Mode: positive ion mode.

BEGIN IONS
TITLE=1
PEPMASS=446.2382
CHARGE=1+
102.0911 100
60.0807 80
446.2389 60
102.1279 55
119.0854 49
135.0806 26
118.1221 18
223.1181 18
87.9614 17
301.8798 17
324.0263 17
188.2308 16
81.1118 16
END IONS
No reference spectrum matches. Tentative formulas, best first: C21H36NO9+ (score 0.74, explains 63%). Assuming C21H36NO9+: peaks explained: 223.1181 C9H19O6+, 135.0806 C9H11O+, 119.0854 C9H11+. The spectrum may be mixed. It comes off at 0.7 min. CE 30.

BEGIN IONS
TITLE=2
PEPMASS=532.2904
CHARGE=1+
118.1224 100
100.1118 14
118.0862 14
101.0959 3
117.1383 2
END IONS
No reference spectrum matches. Tentative formulas, best first: C29H42NO8+ (score 0.85, explains 94%). Assuming C29H42NO8+: peaks explained: 118.1224 C6H16NO+, 118.0862 C5H12NO2+, 100.1118 C6H14N+. The spectrum may be mixed. It comes off at 0.7 min. CE 30.

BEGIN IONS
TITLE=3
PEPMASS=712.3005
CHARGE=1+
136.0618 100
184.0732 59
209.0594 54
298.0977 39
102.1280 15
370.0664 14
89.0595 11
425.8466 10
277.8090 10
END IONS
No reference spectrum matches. No confident formula. By mass alone: 136.0618 C5H6N5+, 102.1280 C6H16N+, 89.0595 C4H9O2+. It comes off at 0.7 min. CE 30.

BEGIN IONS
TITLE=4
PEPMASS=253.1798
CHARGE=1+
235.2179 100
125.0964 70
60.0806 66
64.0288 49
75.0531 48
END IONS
Tentative composition C15H25O3+. A better scan would help confirm this. The spectrum may be mixed. It comes off at 0.7 min. CE 30.

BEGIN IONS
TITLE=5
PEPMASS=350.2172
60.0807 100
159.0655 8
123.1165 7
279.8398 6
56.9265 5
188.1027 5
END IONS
Tentative composition C16H32NO7+. A better scan would help confirm this. The spectrum may be mixed. It comes off at 0.7 min. CE 30.
Peaks: 60.0807 = C3H10N+ | 123.1165 = C9H15+ | 159.0655 = C7H11O4+

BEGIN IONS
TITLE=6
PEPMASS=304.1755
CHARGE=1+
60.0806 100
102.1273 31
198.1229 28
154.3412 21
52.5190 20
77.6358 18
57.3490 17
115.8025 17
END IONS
Tentative composition C14H26NO6+. Another ion of the same compound would help confirm this. The spectrum may be mixed. It comes off at 0.7 min. CE 30.
Peaks: 60.0806 = C3H10N+ | 102.1273 = C6H16N+

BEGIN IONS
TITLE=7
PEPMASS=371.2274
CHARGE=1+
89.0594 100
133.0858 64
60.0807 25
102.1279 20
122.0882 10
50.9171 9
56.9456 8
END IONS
Tentative composition C16H35O9+. It comes off at 0.7 min. CE 30.
Peaks: 89.0594 = C4H9O2+ | 133.0858 = C6H13O3+

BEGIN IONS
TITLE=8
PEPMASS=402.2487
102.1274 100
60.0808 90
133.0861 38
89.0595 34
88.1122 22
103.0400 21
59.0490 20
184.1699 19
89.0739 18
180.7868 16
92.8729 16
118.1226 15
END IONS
Tentative composition C20H36NO7+. Another ion of the same compound would help confirm this. The spectrum may be mixed. It comes off at 0.7 min. CE 30.
Peaks: 59.0490 = C3H7O+ | 60.0808 = C3H10N+ | 88.1122 = C5H14N+ | 89.0595 = C4H9O2+ | 102.1274 = C6H16N+ | 118.1226 = C6H16NO+ | 133.0861 = C6H13O3+ | 184.1699 = C11H22NO+

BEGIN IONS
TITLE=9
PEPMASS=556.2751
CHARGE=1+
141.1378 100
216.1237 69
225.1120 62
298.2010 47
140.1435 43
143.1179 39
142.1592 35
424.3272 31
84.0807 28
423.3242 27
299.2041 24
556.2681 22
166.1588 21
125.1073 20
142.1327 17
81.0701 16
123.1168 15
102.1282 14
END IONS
Tentative composition C27H42NO11+. Another ion of the same compound would help confirm this. The spectrum may be mixed. It comes off at 0.7 min. CE 30.

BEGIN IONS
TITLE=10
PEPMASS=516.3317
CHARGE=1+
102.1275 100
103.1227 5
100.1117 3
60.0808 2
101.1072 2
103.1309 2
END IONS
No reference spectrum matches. No confident formula. By mass alone: 103.1227 C5H15N2+, 102.1275 C6H16N+. It comes off at 0.7 min. CE 30.

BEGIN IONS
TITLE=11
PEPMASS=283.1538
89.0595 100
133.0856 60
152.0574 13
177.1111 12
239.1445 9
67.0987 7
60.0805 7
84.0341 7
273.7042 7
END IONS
Tentative composition C15H23O5+. A better scan would help confirm this. The spectrum may be mixed. It comes off at 0.7 min. CE 30.
Peaks: 89.0595 = C4H9O2+ | 133.0856 = C6H13O3+ | 177.1111 = C8H17O4+

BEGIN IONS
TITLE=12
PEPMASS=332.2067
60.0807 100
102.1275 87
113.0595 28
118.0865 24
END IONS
Tentative composition C16H30NO6+. The spectrum may be mixed. It comes off at 0.7 min. CE 30.
Peaks: 60.0807 = C3H10N+ | 102.1275 = C6H16N+ | 113.0595 = C6H9O2+ | 118.0865 = C5H12NO2+

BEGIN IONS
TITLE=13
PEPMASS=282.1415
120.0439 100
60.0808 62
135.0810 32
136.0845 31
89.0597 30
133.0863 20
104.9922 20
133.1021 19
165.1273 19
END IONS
Ion formula C15H21O5+; adduct and structure open. What was isolated is the M+1 isotope of that ion. It comes off at 0.7 min. CE 30.

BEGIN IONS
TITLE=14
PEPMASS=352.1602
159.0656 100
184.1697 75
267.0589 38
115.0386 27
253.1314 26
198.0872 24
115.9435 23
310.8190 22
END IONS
Ion formula C14H26NO9+; adduct and structure open. Class: Carboxylic acids and derivatives. A better scan would help confirm this. The spectrum may be mixed. It comes off at 0.7 min. CE 30.
Peaks: 115.0386 = C5H7O3+ | 159.0656 = C7H11O4+ | 184.1697 = C11H22NO+

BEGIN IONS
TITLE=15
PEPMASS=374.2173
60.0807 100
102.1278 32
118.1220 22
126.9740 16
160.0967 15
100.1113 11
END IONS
Tentative composition C18H32NO7+. A better scan would help confirm this. The spectrum may be mixed. It comes off at 0.7 min. CE 30.
Peaks: 60.0807 = C3H10N+ | 100.1113 = C6H14N+ | 102.1278 = C6H16N+ | 118.1220 = C6H16NO+ | 160.0967 = C7H14NO3+

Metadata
Source: Caenorhabditis elegans
MS platform: Thermo Orbitrap ID-X Tribrid
Study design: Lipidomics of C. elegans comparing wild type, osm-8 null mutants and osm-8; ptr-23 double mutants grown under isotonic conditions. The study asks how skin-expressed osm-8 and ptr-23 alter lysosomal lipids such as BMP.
Sample: genotype: osm-8(dr170) ptr-23(dr180) double mutant; medium: NGM plates with OP50, 51 mM NaCl; material: whole worms (day 1 adults); time: day 1 adult; method: positive mode lipidomics, C18
Study: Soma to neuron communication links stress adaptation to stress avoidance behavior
